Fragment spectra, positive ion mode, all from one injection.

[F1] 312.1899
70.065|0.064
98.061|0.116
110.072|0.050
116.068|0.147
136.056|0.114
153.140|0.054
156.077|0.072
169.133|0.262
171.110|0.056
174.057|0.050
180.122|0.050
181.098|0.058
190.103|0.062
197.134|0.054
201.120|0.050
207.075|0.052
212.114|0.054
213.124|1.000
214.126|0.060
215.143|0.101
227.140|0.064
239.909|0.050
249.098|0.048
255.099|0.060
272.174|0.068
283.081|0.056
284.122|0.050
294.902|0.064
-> Tentatively Val-pro-pro, CC(C)C(N)C(=O)N1CCCC1C(=O)N1CCCC1C(=O)O or a related isomer (C15H25N3O4, [M+H]+). Estimated probability 0.52. It comes off at 110 s.
Candidates for C15H25N3O4 [M+H]+, with the chance of each: Val-pro-pro, CC(C)C(N)C(=O)N1CCCC1C(=O)N1CCCC1C(=O)O: 0.52; Pro-Val-Pro, CC(C)C(NC(=O)C1CCCN1)C(=O)N1CCCC1C(=O)O: 0.05; none of these: 0.43
Annotated peaks: 70.065 C4H8N+; 98.061 C5H8NO+; 110.072 C5H8N3+; 153.140 C9H17N2+ loss of C6H9NO4; 156.077 C6H10N3O2+ loss of C9H16O2; 169.133 C9H17N2O+ loss of C6H9NO3; 180.122 C7H18NO4+ loss of C8H8N2; 181.098 C9H13N2O2+ loss of C6H13NO2; 213.124 C10H17N2O3+ loss of C5H9NO; 227.140 C11H19N2O3+ loss of C4H7NO

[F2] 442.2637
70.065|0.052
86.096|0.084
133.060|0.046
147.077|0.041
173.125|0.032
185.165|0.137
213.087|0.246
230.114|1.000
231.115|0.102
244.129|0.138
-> C20H36N5O6+; most likely C20H35N5O6 as [M+H]+. No structure assigned. Estimated probability 0.80. It comes off at 112 s.
Candidates for C20H35N5O6 [M+H]+, with the chance of each: CCC(C)C(N)C(=O)NC(C(=O)N1CCCC1C(=O)NC(CC(N)=O)C(=O)O)C(C)C (in silico): 0.10; CC(C)CC(N)C(=O)NC(C(=O)N1CCCC1C(=O)NC(CC(N)=O)C(=O)O)C(C)C (in silico): 0.05; none of these: 0.85
Annotated peaks: 70.065 C4H8N+; 86.096 C5H12N+; 133.060 C4H9N2O3+; 147.077 C5H11N2O3+; 185.165 C10H21N2O+; 213.087 C9H13N2O4+; 230.114 C9H16N3O4+; 244.129 C10H18N3O4+ loss of C10H18N2O2

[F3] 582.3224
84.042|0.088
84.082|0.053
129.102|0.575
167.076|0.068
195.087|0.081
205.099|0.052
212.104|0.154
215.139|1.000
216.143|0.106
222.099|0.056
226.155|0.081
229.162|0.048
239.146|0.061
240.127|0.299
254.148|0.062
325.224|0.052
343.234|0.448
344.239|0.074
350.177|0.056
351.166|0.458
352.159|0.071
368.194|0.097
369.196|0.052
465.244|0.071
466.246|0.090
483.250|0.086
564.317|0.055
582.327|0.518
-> C26H44N7O8+; most likely C26H43N7O8 as [M+H]+. No structure assigned. Likely class: Polypeptides. Estimated probability 0.89. It comes off at 112 s.
Candidates for C26H43N7O8 [M+H]+, with the chance of each: CC(C)C(NC(=O)C1CCCN1C(=O)C(CCCCN)NC(=O)C(CCC(N)=O)NC(=O)C1CCC(=O)N1)C(=O)O (in silico): 0.17; none of these: 0.83
Annotated peaks: 84.082 C5H10N+; 129.102 C6H13N2O+; 215.139 C10H19N2O3+; 226.155 C11H20N3O2+; 240.127 C13H14N5+; 368.194 C16H26N5O5+; 369.196 C13H29N4O8+; 564.317 C26H42N7O7+ loss of H2O; 582.327 C26H44N7O8+ (precursor)

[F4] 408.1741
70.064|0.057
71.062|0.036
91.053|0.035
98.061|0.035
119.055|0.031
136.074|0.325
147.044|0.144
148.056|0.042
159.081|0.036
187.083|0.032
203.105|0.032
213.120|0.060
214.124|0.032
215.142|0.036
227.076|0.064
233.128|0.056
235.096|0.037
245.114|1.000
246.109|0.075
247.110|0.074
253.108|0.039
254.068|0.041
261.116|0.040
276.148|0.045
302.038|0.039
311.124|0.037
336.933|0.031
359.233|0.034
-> Tentative composition C19H26N3O7+. Estimated probability 0.58. It comes off at 113 s.
Candidates for C19H25N3O7 [M+H]+, with the chance of each: Tyr-Pro-Glu, NC(Cc1ccc(O)cc1)C(=O)N1CCCC1C(=O)NC(CCC(=O)O)C(=O)O: 0.31; none of these: 0.69
Annotated peaks: 70.064 C4H8N+; 147.044 C9H7O2+; 233.128 C13H17N2O2+ loss of C6H9NO5; 245.114 C10H17N2O5+ loss of C9H9NO2; 246.109 C9H16N3O5+ loss of C10H10O2; 254.068 C11H12NO6+ loss of C8H14N2O; 276.148 C18H18N3+ loss of CH8O7

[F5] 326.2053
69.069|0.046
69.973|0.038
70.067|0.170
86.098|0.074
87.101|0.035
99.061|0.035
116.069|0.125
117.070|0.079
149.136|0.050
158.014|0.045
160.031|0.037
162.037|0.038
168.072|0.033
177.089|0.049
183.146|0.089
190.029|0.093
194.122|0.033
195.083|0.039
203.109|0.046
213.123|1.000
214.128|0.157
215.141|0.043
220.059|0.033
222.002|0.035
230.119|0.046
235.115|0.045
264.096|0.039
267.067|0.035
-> Tentative composition C16H28N3O4+. Estimated probability 0.58. It comes off at 114 s.
Candidates for C16H27N3O4 [M+H]+, with the chance of each: Ile-Pro-Pro, CCC(C)C(N)C(=O)N1CCCC1C(=O)N1CCCC1C(=O)O: 0.31; Leu-Pro-Pro, CC(C)CC(N)C(=O)N1CCCC1C(=O)N1CCCC1C(=O)O: 0.21; none of these: 0.48
Annotated peaks: 69.069 C5H9+; 70.067 C4H8N+; 116.069 C5H10NO2+; 117.070 C9H9+; 203.109 C13H15O2+ loss of C3H13N3O2; 213.123 C10H17N2O3+ loss of C6H11NO; 230.119 C14H16NO2+ loss of C2H12N2O2

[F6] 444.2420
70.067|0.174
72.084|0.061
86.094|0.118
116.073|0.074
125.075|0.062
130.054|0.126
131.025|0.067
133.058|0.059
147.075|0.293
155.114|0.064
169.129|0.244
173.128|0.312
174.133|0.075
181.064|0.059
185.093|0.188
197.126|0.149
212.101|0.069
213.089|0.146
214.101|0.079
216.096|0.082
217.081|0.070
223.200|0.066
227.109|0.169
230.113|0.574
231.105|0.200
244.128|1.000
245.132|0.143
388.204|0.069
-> C19H34N5O7+; most likely C19H33N5O7 as [M+H]+. No structure assigned. A better scan would help confirm this. Estimated probability 0.81. It comes off at 117 s.
Candidates for C19H33N5O7 [M+H]+, with the chance of each: CC(C)C(NC(=O)C1CCCN1C(=O)C(NC(=O)C(N)CCC(N)=O)C(C)O)C(=O)O (in silico): 0.11; none of these: 0.89
Annotated peaks: 147.075 C5H11N2O3+; 173.128 C8H17N2O2+; 181.064 C13H9O+; 185.093 C8H13N2O3+; 217.081 C8H13N2O5+; 227.109 C15H15O2+; 230.113 C9H16N3O4+; 388.204 C17H30N3O7+ loss of C2H4N2

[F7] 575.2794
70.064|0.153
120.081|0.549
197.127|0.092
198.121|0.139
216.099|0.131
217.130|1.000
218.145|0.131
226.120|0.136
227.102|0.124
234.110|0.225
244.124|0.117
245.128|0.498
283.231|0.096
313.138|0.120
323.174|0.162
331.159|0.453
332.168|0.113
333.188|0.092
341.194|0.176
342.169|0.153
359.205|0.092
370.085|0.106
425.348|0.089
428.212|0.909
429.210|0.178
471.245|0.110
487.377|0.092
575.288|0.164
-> Tentative composition C27H39N6O8+. A better scan would help confirm this. Estimated probability 0.57. It comes off at 117 s.
Candidates for C27H38N6O8 [M+H]+, with the chance of each: NC(=O)CCC(NC(=O)C1CCCN1C(=O)C1CCCN1C(=O)C(N)Cc1ccccc1)C(=O)NC(CO)C(=O)O: 0.41; none of these: 0.59
Annotated peaks: 70.064 C4H8N+; 120.081 C8H10N+; 217.130 C8H17N4O3+; 244.124 C5H18N5O6+; 245.128 C14H17N2O2+; 575.288 C27H39N6O8+ (precursor)

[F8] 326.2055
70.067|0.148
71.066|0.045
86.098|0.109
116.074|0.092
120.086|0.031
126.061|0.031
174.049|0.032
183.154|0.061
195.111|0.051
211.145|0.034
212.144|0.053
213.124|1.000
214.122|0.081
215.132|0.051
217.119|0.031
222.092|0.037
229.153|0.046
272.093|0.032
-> Tentatively Ile-Pro-Pro, CCC(C)C(N)C(=O)N1CCCC1C(=O)N1CCCC1C(=O)O or a related isomer (C16H27N3O4, [M+H]+). Likely class: Polypeptides. Estimated probability 0.51. It comes off at 118 s.
Candidates for C16H27N3O4 [M+H]+, with the chance of each: Ile-Pro-Pro, CCC(C)C(N)C(=O)N1CCCC1C(=O)N1CCCC1C(=O)O: 0.34; Leu-Pro-Pro, CC(C)CC(N)C(=O)N1CCCC1C(=O)N1CCCC1C(=O)O: 0.30; none of these: 0.36
Annotated peaks: 86.098 C5H12N+; 195.111 C10H15N2O2+ loss of C6H13NO2; 212.144 C15H18N+ loss of CH10N2O4; 213.124 C10H17N2O3+ loss of C6H11NO; 214.122 C14H16NO+ loss of C2H12N2O3; 229.153 C11H21N2O3+ loss of C5H7NO

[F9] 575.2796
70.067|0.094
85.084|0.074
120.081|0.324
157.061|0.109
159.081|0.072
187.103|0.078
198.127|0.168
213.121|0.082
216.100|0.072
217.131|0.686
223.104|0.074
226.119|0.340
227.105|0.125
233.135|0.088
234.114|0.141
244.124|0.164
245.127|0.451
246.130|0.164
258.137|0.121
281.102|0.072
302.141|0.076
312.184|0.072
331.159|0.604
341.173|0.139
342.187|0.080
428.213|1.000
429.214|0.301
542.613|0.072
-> Likely NC(=O)CCC(NC(=O)C1CCCN1C(=O)C1CCCN1C(=O)C(N)Cc1ccccc1)C(=O)NC(CO)C(=O)O or a close isomer (C27H38N6O8, [M+H]+). Likely class: Polypeptides. Estimated probability 0.71. It comes off at 119 s.
Candidates for C27H38N6O8 [M+H]+, with the chance of each: NC(=O)CCC(NC(=O)C1CCCN1C(=O)C1CCCN1C(=O)C(N)Cc1ccccc1)C(=O)NC(CO)C(=O)O: 0.71; none of these: 0.29
Annotated peaks: 70.067 C4H8N+; 120.081 C8H10N+; 157.061 C6H9N2O3+; 159.081 C11H11O+; 198.127 C14H16N+; 213.121 C5H17N4O5+; 223.104 C6H15N4O5+; 226.119 C10H16N3O3+; 233.135 C7H17N6O3+; 234.114 C13H16NO3+; 244.124 C5H18N5O6+; 258.137 C13H16N5O+

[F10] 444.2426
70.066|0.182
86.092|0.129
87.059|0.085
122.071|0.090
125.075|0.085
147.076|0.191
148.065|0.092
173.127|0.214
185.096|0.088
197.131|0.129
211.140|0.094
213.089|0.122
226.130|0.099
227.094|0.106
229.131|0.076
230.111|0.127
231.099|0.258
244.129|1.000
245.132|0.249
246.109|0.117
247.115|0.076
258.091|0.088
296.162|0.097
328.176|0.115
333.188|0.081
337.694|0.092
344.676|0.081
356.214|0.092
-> C19H34N5O7+; most likely C19H33N5O7 as [M+H]+. No structure assigned. A better scan would help confirm this. Estimated probability 0.87. It comes off at 121 s.
Candidates for C19H33N5O7 [M+H]+, with the chance of each: CC(C)C(NC(=O)C(N)C(C)O)C(=O)N1CCCC1C(=O)NC(CCC(N)=O)C(=O)O (in silico): 0.06; CCC(C)C(NC(=O)C(N)CO)C(=O)N1CCCC1C(=O)NC(CCC(N)=O)C(=O)O (in silico): 0.04; none of these: 0.90
Annotated peaks: 70.066 C4H8N+; 122.071 C6H8N3+; 147.076 C5H11N2O3+; 185.096 C13H13O+; 197.131 C15H17+; 211.140 C6H19N4O4+; 227.094 C12H11N4O+; 229.131 C9H17N4O3+; 231.099 C9H15N2O5+; 244.129 C10H18N3O4+; 246.109 C9H16N3O5+ loss of C10H18N2O2; 247.115 C11H19O6+ loss of C8H15N5O; 296.162 C14H22N3O4+ loss of C5H12N2O3; 333.188 C16H29O7+ loss of C3H5N5

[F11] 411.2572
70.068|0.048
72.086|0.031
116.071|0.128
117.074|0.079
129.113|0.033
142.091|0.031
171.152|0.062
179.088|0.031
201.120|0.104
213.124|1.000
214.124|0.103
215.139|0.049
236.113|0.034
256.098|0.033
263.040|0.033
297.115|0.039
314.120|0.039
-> Tentative composition C20H35N4O5+. Estimated probability 0.58. It comes off at 123 s.
Candidates for C20H34N4O5 [M+H]+, with the chance of each: CC(C)C(N)C(=O)NC(C(=O)N1CCCC1C(=O)N1CCCC1C(=O)O)C(C)C: 0.43; none of these: 0.57
Annotated peaks: 116.071 C5H10NO2+; 213.124 C10H17N2O3+ loss of C10H18N2O2; 214.124 C14H16NO+ loss of C6H19N3O4; 215.139 C10H19N2O3+ loss of C10H16N2O2

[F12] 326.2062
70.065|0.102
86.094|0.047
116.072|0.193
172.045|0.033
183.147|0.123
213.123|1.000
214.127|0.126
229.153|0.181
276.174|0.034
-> Tentatively Ile-Pro-Pro, CCC(C)C(N)C(=O)N1CCCC1C(=O)N1CCCC1C(=O)O or a related isomer (C16H27N3O4, [M+H]+). Likely class: Polypeptides. Estimated probability 0.51. It comes off at 125 s.
Candidates for C16H27N3O4 [M+H]+, with the chance of each: Ile-Pro-Pro, CCC(C)C(N)C(=O)N1CCCC1C(=O)N1CCCC1C(=O)O: 0.37; Leu-Pro-Pro, CC(C)CC(N)C(=O)N1CCCC1C(=O)N1CCCC1C(=O)O: 0.30; none of these: 0.33
Annotated peaks: 70.065 C4H8N+; 116.072 C5H10NO2+; 183.147 C10H19N2O+ loss of C6H9NO3; 213.123 C10H17N2O3+ loss of C6H11NO; 229.153 C11H21N2O3+ loss of C5H7NO

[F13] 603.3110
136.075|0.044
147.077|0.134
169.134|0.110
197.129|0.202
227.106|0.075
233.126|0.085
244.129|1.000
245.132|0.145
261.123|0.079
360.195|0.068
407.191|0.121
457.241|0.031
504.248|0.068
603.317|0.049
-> Likely CC(C)C(N)C(=O)N1CCCC1C(=O)NC(Cc1ccc(O)cc1)C(=O)N1CCCC1C(=O)NC(CCC(N)=O)C(=O)O or a close isomer (C29H42N6O8, [M+H]+). Likely class: Polypeptides. Estimated probability 0.77. It comes off at 127 s.
Candidates for C29H42N6O8 [M+H]+, with the chance of each: CC(C)C(N)C(=O)N1CCCC1C(=O)NC(Cc1ccc(O)cc1)C(=O)N1CCCC1C(=O)NC(CCC(N)=O)C(=O)O: 0.77; none of these: 0.23
Annotated peaks: 136.075 C8H10NO+; 147.077 C5H11N2O3+; 169.134 C9H17N2O+; 197.129 C10H17N2O2+; 244.129 C10H18N3O4+; 261.123 C14H17N2O3+; 504.248 C24H34N5O7+ loss of C5H9NO; 603.317 C29H43N6O8+ (precursor)

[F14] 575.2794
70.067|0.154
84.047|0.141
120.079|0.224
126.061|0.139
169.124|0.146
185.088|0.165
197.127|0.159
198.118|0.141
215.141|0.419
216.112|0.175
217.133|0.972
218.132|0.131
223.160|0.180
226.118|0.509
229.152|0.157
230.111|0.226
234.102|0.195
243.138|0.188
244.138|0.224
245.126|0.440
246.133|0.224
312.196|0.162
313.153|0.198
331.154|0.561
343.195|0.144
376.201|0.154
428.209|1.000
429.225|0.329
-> Tentative composition C27H39N6O8+. A better scan would help confirm this. Estimated probability 0.68. It comes off at 127 s.
Candidates for C27H38N6O8 [M+H]+, with the chance of each: NC(=O)CCC(NC(=O)C1CCCN1C(=O)C1CCCN1C(=O)C(N)Cc1ccccc1)C(=O)NC(CO)C(=O)O: 0.24; none of these: 0.76
Annotated peaks: 120.079 C8H10N+; 169.124 C10H17O2+; 217.133 C13H17N2O+; 226.118 C10H16N3O3+; 229.152 C11H21N2O3+; 234.102 C15H12N3+; 244.138 C9H18N5O3+; 312.196 C20H26NO2+; 429.225 C21H29N6O4+ loss of C6H10O4

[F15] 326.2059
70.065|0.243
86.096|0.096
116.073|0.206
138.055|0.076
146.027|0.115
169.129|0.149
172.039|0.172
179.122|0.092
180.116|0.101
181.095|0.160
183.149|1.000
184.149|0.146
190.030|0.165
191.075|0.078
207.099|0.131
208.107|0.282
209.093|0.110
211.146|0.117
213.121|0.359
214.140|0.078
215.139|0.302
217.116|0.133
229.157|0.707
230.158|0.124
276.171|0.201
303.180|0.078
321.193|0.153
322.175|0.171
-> Tentative composition C16H28N3O4+. A better scan would help confirm this. Estimated probability 0.75. It comes off at 129 s.
Candidates for C16H27N3O4 [M+H]+, with the chance of each: Ile-Pro-Pro, CCC(C)C(N)C(=O)N1CCCC1C(=O)N1CCCC1C(=O)O: 0.22; Leu-Pro-Pro, CC(C)CC(N)C(=O)N1CCCC1C(=O)N1CCCC1C(=O)O: 0.18; Pro-Ile-Pro, CCC(C)C(NC(=O)C1CCCN1)C(=O)N1CCCC1C(=O)O: 0.05; Pro-Leu-Pro, CC(C)CC(NC(=O)C1CCCN1)C(=O)N1CCCC1C(=O)O: 0.04; none of these: 0.51
Annotated peaks: 70.065 C4H8N+; 86.096 C5H12N+; 138.055 C7H8NO2+ loss of C9H20N2O2; 172.039 C10H6NO2+ loss of C6H22N2O2; 183.149 C10H19N2O+ loss of C6H9NO3; 208.107 C10H14N3O2+ loss of C6H14O2; 209.093 C10H13N2O3+ loss of C6H15NO; 211.146 C11H19N2O2+ loss of C5H9NO2; 213.121 C10H17N2O3+ loss of C6H11NO; 215.139 C10H19N2O3+ loss of C6H9NO; 217.116 C9H17N2O4+ loss of C7H11N; 276.171 C15H22N3O2+ loss of CH6O2

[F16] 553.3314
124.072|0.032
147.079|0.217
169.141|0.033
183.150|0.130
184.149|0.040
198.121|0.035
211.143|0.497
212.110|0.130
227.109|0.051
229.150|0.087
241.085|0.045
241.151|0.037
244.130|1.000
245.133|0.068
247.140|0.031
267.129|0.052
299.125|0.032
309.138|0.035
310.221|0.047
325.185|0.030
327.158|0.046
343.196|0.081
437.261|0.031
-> C26H45N6O7+; most likely C26H44N6O7 as [M+H]+. No structure assigned. A better scan would help confirm this. Estimated probability 0.74. It comes off at 129 s.
Candidates for C26H44N6O7 [M+H]+, with the chance of each: CC(C)CC(N)C(=O)N1CCCC1C(=O)NC(C(=O)N1CCCC1C(=O)NC(CCC(N)=O)C(=O)O)C(C)C: 0.30; CCC(C)C(N)C(=O)N1CCCC1C(=O)NC(C(=O)N1CCCC1C(=O)NC(CCC(N)=O)C(=O)O)C(C)C (in silico): 0.04; none of these: 0.66
Annotated peaks: 147.079 C10H11O+; 183.150 C10H19N2O+; 211.143 C11H19N2O2+; 244.130 C10H18N3O4+; 267.129 C8H19N4O6+; 327.158 C15H23N2O6+

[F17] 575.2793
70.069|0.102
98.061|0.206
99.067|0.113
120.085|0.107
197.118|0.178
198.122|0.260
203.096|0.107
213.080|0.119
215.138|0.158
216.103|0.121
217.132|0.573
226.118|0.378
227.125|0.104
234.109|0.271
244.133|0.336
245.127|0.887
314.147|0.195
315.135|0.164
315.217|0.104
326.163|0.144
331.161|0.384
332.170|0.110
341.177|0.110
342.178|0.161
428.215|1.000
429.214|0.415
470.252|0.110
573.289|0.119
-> Tentatively NC(=O)CCC(NC(=O)C1CCCN1C(=O)C1CCCN1C(=O)C(N)Cc1ccccc1)C(=O)NC(CO)C(=O)O or a related isomer (C27H38N6O8, [M+H]+). A better scan would help confirm this. Estimated probability 0.60. It comes off at 129 s.
Candidates for C27H38N6O8 [M+H]+, with the chance of each: NC(=O)CCC(NC(=O)C1CCCN1C(=O)C1CCCN1C(=O)C(N)Cc1ccccc1)C(=O)NC(CO)C(=O)O: 0.60; none of these: 0.40
Annotated peaks: 98.061 C5H8NO+; 197.118 C11H17O3+; 198.122 C9H16N3O2+; 215.138 C10H19N2O3+; 216.103 C13H14NO2+; 217.132 C13H17N2O+; 226.118 C10H16N3O3+; 234.109 C8H16N3O5+; 244.133 C15H18NO2+; 470.252 C22H36N3O8+ loss of C5H3N3

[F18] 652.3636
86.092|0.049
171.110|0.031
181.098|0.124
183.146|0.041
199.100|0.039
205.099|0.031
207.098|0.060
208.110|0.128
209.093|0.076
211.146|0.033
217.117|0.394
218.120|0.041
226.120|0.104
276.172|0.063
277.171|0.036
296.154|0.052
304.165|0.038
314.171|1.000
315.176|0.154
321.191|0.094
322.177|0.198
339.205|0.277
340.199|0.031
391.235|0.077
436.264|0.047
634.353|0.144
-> C30H50N7O9+; most likely C30H49N7O9 as [M+H]+. No structure assigned. Estimated probability 0.89. It comes off at 131 s.
Candidates for C30H49N7O9 [M+H]+, with the chance of each: CC(C)CC(NC(=O)C1CCCN1C(=O)C(N)CCC(N)=O)C(=O)N1CCCC1C(=O)N1CCCC1C(=O)NC(C(=O)O)C(C)O (in silico): 0.13; none of these: 0.87
Annotated peaks: 181.098 C9H13N2O2+; 209.093 C10H13N2O3+; 226.120 C10H16N3O3+; 296.154 C9H22N5O6+; 634.353 C30H48N7O8+ loss of H2O

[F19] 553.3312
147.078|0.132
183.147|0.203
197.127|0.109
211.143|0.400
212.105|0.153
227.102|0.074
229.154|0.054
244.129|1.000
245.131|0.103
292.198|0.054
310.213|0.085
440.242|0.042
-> Tentatively CC(C)CC(N)C(=O)N1CCCC1C(=O)NC(C(=O)N1CCCC1C(=O)NC(CCC(N)=O)C(=O)O)C(C)C or a related isomer (C26H44N6O7, [M+H]+). Estimated probability 0.51. It comes off at 131 s.
Candidates for C26H44N6O7 [M+H]+, with the chance of each: CC(C)CC(N)C(=O)N1CCCC1C(=O)NC(C(=O)N1CCCC1C(=O)NC(CCC(N)=O)C(=O)O)C(C)C: 0.51; CCC(C)C(N)C(=O)N1CCCC1C(=O)NC(C(=O)N1CCCC1C(=O)NC(CCC(N)=O)C(=O)O)C(C)C (in silico): 0.07; none of these: 0.42
Annotated peaks: 229.154 C11H21N2O3+; 244.129 C10H18N3O4+

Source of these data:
Source: Pseudomonas aeruginosa
Acquired on: microTOF LC
Study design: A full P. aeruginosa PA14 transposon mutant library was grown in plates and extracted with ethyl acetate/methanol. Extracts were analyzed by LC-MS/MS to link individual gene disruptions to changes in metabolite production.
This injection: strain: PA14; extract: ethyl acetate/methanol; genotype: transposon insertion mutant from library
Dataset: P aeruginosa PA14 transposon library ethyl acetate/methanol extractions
